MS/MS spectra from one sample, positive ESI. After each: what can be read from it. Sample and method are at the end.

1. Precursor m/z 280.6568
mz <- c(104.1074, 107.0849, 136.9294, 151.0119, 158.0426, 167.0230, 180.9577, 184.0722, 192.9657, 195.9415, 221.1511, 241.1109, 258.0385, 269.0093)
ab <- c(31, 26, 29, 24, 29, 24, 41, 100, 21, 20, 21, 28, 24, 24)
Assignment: No formula scored well. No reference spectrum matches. Observed at 277 s.

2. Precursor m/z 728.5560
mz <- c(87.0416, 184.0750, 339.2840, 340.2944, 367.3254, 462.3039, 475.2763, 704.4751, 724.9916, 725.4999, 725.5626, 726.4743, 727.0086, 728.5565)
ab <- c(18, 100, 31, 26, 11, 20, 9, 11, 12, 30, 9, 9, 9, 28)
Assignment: Ion formula probably C41H79NO7P+. Observed at 630 s.

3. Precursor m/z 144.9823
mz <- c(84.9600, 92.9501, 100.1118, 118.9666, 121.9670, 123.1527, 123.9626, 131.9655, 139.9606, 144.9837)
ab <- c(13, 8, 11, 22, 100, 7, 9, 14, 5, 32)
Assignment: Likely inorganic or metal-containing ion. Estimated probability 0.80. Observed at 308 s.

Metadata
Organism: Mus musculus
MS platform: maXis
Sample: health: autism spectrum disorder model
Study: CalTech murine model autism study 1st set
